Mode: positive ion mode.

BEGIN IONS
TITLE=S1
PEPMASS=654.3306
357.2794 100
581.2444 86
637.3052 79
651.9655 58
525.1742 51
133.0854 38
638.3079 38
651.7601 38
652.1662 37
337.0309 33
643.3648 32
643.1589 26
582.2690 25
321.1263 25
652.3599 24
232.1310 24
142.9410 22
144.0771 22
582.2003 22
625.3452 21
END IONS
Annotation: Mass differences fit NH3 to 637.3052. Small ions: 144.0771 C5H10N3O2+. No formula scored well. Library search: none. Retention time: 6.9 min.

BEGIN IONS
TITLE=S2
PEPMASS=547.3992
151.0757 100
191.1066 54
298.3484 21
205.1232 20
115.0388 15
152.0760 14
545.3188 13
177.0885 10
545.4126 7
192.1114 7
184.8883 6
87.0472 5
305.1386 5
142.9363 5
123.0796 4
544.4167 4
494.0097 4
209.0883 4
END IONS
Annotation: Tentative composition C33H55O6+. Retention time: 7.5 min.
Assigned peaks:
- 115.0388 = C5H7O3+
- 123.0796 = C8H11O+
- 151.0757 = C9H11O2+
- 191.1066 = C12H15O2+
- 205.1232 = C13H17O2+
- 305.1386 = C17H21O5+

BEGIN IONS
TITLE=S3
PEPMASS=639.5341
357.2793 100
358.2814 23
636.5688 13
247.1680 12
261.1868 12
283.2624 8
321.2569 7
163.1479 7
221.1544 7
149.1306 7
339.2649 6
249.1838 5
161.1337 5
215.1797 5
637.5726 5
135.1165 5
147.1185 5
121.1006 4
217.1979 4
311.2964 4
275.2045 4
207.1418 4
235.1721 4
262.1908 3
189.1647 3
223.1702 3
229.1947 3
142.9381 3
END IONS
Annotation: Tentative composition C42H71O4+. A better scan would help confirm this. Retention time: 7.7 min.
Assigned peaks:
- 121.1006 = C9H13+
- 135.1165 = C10H15+
- 163.1479 = C12H19+
- 215.1797 = C16H23+
- 221.1544 = C14H21O2+
- 283.2624 = C18H35O2+
- 321.2569 = C24H33+
- 357.2793 = C24H37O2+

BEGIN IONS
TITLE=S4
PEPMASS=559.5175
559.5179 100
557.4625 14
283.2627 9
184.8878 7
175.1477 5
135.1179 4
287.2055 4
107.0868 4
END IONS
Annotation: The ion is C34H68N2NaO2+. Another ion of the same compound would help confirm this. Retention time: 8.3 min.

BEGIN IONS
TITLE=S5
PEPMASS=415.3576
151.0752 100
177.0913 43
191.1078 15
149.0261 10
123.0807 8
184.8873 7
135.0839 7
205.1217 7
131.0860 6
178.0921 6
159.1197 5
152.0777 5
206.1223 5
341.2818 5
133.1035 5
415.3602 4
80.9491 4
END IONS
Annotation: Candidate ion formulas, none certain: C28H47O2+ (score 0.76, explains 46%). If C28H47O2+: fragment formulas: 205.1217 C13H17O2+, 191.1078 C12H15O2+, 177.0913 C11H13O2+, 151.0752 C9H11O2+, 131.0860 C10H11+, 123.0807 C8H11O+. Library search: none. Retention time: 8.5 min.

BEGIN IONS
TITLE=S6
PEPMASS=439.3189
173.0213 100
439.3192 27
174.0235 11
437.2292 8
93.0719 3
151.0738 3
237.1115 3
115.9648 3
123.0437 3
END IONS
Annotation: Candidate ion formulas, none certain: C22H48O6P+ (score 0.41, explains 67%). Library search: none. Retention time: 8.7 min.

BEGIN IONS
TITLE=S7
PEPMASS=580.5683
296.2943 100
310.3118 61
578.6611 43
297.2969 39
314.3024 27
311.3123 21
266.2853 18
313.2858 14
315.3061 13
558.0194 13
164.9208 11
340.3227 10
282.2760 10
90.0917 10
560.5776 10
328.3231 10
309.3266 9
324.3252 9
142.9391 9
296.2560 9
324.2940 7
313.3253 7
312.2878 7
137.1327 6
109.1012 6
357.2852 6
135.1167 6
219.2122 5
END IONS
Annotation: C37H74NO3+; most likely C37H73NO3 as [M+H]+. No structure assigned. A better scan would help confirm this. Retention time: 9.1 min.
Assigned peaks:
- 90.0917 = C4H12NO+
- 109.1012 = C8H13+
- 135.1167 = C10H15+
- 137.1327 = C10H17+
- 266.2853 = C18H36N+
- 296.2943 = C19H38NO+
- 310.3118 = C20H40NO+
- 324.3252 = C21H42NO+
- 340.3227 = C21H42NO2+

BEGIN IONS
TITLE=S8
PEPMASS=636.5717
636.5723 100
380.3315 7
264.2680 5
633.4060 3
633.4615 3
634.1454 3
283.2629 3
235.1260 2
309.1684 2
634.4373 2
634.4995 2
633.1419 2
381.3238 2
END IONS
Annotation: Tentative composition C43H74NO2+. Retention time: 9.2 min.

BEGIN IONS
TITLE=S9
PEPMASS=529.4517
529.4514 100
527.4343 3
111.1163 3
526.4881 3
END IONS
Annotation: Tentative composition C37H57N2+. Retention time: 9.5 min.

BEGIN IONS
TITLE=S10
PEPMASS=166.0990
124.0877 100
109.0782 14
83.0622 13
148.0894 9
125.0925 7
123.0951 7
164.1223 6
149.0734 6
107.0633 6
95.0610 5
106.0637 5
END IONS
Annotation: Mass differences fit C2H2O to 124.0877. Small ions: 95.0610 C5H7N2+. No formula scored well. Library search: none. Retention time: 10.0 min.

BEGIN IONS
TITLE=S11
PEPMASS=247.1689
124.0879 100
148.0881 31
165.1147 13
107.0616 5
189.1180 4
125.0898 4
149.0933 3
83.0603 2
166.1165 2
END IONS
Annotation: Tentative composition C16H23O2+. Retention time: 10.0 min.
Assigned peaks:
- 148.0881 = C10H12O+•
